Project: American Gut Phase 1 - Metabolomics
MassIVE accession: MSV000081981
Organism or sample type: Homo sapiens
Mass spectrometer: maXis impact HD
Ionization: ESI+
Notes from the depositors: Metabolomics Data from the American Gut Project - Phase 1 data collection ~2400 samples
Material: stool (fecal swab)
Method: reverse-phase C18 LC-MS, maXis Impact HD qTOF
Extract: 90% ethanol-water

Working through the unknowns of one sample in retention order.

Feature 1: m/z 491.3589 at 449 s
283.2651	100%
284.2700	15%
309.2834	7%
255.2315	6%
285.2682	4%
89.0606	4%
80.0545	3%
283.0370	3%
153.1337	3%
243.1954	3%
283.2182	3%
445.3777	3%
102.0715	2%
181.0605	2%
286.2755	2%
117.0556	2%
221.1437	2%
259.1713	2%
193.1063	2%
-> Ion formula C26H51O8+; adduct and structure open. A better scan would help confirm this.

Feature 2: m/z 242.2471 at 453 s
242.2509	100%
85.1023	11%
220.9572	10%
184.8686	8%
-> Ion formula C15H32NO+; adduct and structure open. A better scan would help confirm this.

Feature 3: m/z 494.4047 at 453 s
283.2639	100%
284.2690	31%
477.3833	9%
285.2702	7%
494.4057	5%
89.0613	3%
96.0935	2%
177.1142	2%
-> Ion formula C26H56NO7+; adduct and structure open. Much of the strong signal is not assigned to this ion.

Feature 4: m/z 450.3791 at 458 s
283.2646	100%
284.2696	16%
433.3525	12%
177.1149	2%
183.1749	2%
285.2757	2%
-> Ion formula C24H52NO6+; adduct and structure open. Much of the strong signal is not assigned to this ion.

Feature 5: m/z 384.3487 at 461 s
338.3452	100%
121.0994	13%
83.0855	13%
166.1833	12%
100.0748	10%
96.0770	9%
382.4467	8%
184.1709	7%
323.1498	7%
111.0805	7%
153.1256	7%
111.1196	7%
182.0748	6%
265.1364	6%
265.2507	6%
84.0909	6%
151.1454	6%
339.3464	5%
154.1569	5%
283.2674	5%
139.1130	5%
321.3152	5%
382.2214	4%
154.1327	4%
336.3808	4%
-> Ion formula probably C23H46NO3+.

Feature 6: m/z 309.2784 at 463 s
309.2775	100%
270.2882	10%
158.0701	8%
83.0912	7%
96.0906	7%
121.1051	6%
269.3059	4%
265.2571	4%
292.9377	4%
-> Ion formula C20H37O2+; adduct and structure open. A better scan would help confirm this.

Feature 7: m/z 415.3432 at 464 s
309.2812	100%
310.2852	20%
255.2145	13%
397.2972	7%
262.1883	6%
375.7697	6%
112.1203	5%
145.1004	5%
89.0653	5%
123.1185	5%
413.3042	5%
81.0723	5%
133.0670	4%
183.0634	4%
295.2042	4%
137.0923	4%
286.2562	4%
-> Ion formula C24H47O5+; adduct and structure open. A better scan would help confirm this.

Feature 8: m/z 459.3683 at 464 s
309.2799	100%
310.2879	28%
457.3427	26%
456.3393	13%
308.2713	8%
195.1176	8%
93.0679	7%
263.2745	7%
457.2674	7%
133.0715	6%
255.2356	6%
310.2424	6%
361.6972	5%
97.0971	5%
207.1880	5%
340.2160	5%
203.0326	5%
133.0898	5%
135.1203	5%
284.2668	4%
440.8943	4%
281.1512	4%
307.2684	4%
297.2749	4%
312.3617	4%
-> C26H51O6+; most likely C26H50O6 as [M+H]+. No structure assigned. Likely class: Fatty Acyls.
Assigned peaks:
309.2799: C20H37O2+
195.1176: C15H15+

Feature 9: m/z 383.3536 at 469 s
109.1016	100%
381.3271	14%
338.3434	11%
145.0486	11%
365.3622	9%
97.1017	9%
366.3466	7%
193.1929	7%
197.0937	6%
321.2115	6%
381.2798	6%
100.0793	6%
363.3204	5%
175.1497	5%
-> C24H47O3+; most likely C24H46O3 as [M+H]+. No structure assigned. A better scan would help confirm this.
Assigned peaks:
109.1016: C8H13+
97.1017: C7H13+

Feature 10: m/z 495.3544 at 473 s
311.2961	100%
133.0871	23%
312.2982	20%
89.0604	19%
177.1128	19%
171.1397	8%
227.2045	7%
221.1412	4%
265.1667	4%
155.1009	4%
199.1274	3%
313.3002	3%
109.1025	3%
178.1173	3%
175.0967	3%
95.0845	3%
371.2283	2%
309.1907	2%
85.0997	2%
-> Ion formula probably C24H52N2O6P+. A better scan would help confirm this.

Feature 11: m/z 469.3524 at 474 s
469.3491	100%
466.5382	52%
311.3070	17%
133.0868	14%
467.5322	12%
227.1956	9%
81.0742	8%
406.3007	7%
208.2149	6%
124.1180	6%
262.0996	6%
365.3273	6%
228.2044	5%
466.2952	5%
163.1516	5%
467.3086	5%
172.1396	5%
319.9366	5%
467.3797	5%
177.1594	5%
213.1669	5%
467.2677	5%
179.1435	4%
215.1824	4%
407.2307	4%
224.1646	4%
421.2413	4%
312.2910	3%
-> Ion formula probably C27H49O6+. A better scan would help confirm this.

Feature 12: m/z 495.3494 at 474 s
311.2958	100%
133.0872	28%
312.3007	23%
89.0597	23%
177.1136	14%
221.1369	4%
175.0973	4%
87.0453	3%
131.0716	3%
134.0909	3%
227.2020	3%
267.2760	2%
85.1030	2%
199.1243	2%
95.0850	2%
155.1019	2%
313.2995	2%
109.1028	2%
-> Ion formula probably C32H47O4+. A better scan would help confirm this.
Assigned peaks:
311.2958: C20H39O2+

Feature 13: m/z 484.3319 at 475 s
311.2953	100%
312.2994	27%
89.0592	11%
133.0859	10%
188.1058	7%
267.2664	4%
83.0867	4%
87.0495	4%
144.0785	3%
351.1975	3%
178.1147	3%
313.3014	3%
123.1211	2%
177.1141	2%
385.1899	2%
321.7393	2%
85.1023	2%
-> Small ions: 89.0592 C4H9O2+. No confident formula. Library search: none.

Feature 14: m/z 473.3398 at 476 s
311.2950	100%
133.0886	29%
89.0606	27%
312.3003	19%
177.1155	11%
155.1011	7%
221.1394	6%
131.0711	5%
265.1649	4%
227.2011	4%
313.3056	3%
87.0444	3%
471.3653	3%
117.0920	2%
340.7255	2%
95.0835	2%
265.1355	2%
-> [M+Na]+ of C31H46O2; a weak lead is Phylloquinone, CC(=CCC1=C(C)C(=O)c2ccccc2C1=O)CCCC(C)CCCC(C)CCCC(C)C or something close to it. A better scan would help confirm this.
Structure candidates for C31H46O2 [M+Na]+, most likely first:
52% Phylloquinone, CC(=CCC1=C(C)C(=O)c2ccccc2C1=O)CCCC(C)CCCC(C)CCCC(C)C
48% other
Assigned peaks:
311.2950: C20H39O2+
227.2011: C14H27O2+

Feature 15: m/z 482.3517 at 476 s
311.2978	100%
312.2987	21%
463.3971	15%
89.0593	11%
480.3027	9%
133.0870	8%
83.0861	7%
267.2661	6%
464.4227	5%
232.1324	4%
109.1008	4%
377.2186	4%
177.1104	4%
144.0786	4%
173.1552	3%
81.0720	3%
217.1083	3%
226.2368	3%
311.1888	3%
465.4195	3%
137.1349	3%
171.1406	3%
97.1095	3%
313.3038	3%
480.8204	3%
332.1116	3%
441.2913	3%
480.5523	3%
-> Small ions: 89.0593 C4H9O2+, 83.0861 C6H11+. No confident formula. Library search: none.
